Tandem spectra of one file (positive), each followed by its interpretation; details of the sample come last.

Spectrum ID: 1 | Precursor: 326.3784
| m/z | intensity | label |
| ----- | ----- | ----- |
| 326.3780 | 1000 | C22H48N+ (precursor) |
| 186.2216 | 209 | C12H28N+ |
| 187.2252 | 22 |  |
$$$$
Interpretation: Didecyl-dimethylammonium, CCCCCCCCCC[N+](C)(C)CCCCCCCCCC or a close isomer (C22H48N, [M]+). (p = 0.96). Eluted at 7.5 min.
Possible structures for C22H48N [M]+ (probability): Didecyl-dimethylammonium, CCCCCCCCCC[N+](C)(C)CCCCCCCCCC 96% | something else 4%

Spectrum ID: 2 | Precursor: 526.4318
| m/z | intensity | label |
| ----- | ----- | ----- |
| 89.0603 | 1000 |  |
| 229.2156 | 630 | C14H29O2+ |
| 85.1008 | 564 | C6H13+ |
| 177.1116 | 431 |  |
| 133.0858 | 404 |  |
| 185.1882 | 240 |  |
| 141.1645 | 199 | C10H21+ |
| 71.0860 | 188 | C5H11+ |
| 87.0443 | 187 | C4H7O2+ |
| 327.1987 | 137 |  |
| 83.0852 | 121 | C6H11+ |
| 90.0642 | 110 |  |
| 117.0907 | 108 | C6H13O2+ |
| 99.1156 | 103 |  |
| 273.2408 | 103 |  |
| 131.1069 | 100 | C7H15O2+ |
| 86.1049 | 89 |  |
| 230.2205 | 84 |  |
$$$$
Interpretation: Best ion formula, uncertain: C27H60NO8+. This spectrum alone may not be enough to confirm it. (p = 0.76). Eluted at 7.6 min.
Possible structures for C27H56O8 [M+NH4]+ (probability): CCCCCCCCCCCCCOCCOCCOCCOCCOCCOCCOCCO 13% | CC(C)CCCCCCCCCCOCCOCCOCCOCCOCCOCCOCCO 10% | something else 77%

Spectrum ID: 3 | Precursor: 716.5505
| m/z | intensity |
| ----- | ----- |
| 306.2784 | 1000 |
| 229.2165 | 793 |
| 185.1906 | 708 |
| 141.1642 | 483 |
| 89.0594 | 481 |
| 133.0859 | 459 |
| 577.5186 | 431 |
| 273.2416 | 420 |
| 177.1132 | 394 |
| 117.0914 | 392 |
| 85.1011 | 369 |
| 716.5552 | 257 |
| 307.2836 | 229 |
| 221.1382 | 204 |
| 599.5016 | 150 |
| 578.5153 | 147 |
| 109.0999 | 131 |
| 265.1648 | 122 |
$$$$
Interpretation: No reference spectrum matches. Formula: undetermined. Low-mass fragments fit 141.1642 C10H21+, 133.0859 C6H13O3+, 117.0914 C6H13O2+, 89.0594 C4H9O2+, 85.1011 C6H13+. Commonly read as 133.0859 (polyethylene glycol unit), 89.0594 (polyethylene glycol unit), though other structures fit. Eluted at 7.7 min.

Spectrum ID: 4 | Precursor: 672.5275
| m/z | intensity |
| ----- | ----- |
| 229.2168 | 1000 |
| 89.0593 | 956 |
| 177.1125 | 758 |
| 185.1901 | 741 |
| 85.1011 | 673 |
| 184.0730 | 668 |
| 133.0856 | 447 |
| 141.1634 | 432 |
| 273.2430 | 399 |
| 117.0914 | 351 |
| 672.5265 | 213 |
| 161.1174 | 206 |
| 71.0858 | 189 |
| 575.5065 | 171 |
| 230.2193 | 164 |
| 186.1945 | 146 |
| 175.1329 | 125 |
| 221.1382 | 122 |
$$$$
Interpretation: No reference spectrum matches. Formula: undetermined. Low-mass fragments fit 161.1174 C8H17O3+, 141.1634 C10H21+, 117.0914 C6H13O2+, 89.0593 C4H9O2+, 85.1011 C6H13+, 71.0858 C5H11+. Commonly read as 89.0593 (polyethylene glycol unit), though other structures fit. Eluted at 7.8 min.

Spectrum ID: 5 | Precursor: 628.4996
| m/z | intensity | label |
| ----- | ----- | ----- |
| 185.1900 | 1000 | C12H25O+ |
| 89.0600 | 829 | C4H9O2+ |
| 141.1638 | 715 | C10H21+ |
| 85.1012 | 703 | C6H13+ |
| 273.2426 | 630 | C16H33O3+ |
| 229.2163 | 546 | C14H29O2+ |
| 133.0856 | 448 | C6H13O3+ |
| 117.0910 | 404 | C6H13O2+ |
| 177.1124 | 316 | C8H17O4+ |
| 221.1380 | 277 | C10H21O5+ |
| 274.2462 | 200 |  |
| 628.5050 | 165 | C32H70NO10+ (precursor) |
| 99.1171 | 151 | C7H15+ |
| 419.3350 | 143 |  |
| 71.0837 | 134 |  |
| 186.1918 | 115 |  |
| 230.2172 | 111 |  |
| 175.1347 | 104 | C12H17N+• |
$$$$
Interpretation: Best ion formula, uncertain: C32H70NO10+. This spectrum alone may not be enough to confirm it. (p = 0.68). Eluted at 7.8 min.
Possible structures for C32H66O10 [M+NH4]+ (probability): CCCCCCCCCCOCC(C)OCC(C)OCC(C)OCC(C)OCCOCCOCCOCCOCCO (in silico) 13% | something else 87%

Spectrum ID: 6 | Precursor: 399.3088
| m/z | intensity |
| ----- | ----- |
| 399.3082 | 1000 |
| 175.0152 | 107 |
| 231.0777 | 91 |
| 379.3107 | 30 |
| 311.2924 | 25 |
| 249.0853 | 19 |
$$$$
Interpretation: Best ion formula, uncertain: C21H44NaO5+. Another ion of the same compound would help confirm this. Eluted at 7.8 min.

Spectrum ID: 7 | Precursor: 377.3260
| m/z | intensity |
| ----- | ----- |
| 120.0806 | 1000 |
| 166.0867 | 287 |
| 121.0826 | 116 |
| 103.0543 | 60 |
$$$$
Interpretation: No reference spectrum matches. Formula: undetermined. Low-mass fragments fit 166.0867 C9H12NO2+, 120.0806 C8H10N+, 103.0543 C8H7+. Commonly read as 120.0806 (phenylalanine immonium), though other structures fit. Eluted at 7.8 min.

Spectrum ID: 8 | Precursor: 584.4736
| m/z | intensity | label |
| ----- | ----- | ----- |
| 229.2158 | 1000 | C14H29O2+ |
| 89.0592 | 779 | C4H9O2+ |
| 177.1116 | 579 | C8H17O4+ |
| 185.1903 | 452 | C12H25O+ |
| 141.1644 | 365 | C10H21+ |
| 85.1013 | 320 | C6H13+ |
| 273.2426 | 202 | C16H33O3+ |
| 230.2185 | 156 |  |
| 133.0854 | 149 | C6H13O3+ |
| 375.3133 | 141 |  |
| 99.1166 | 128 | C7H15+ |
| 71.0865 | 113 | C5H11+ |
| 131.1063 | 110 | C7H15O2+ |
| 175.1351 | 92 |  |
| 117.0910 | 90 | C6H13O2+ |
| 235.1556 | 85 |  |
| 178.1167 | 78 |  |
| 83.0857 | 77 | C6H11+ |
$$$$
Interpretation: [M+NH4]+ of C30H62O9; a weak lead is CCCCCCCCCCCCCCOCCOCCOCCOCCOCCOCCOCCOCCO or something close to it. (p = 0.51). Eluted at 7.8 min.

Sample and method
Source given for the study: food metagenome
Acquired on: maXis
Preparation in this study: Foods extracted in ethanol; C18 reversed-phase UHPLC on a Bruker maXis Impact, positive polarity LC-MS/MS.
Material: food
Dose: 1x dilution
Extract: ethanol
Method: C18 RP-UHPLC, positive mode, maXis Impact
Project: FOOD Project - Plate 1
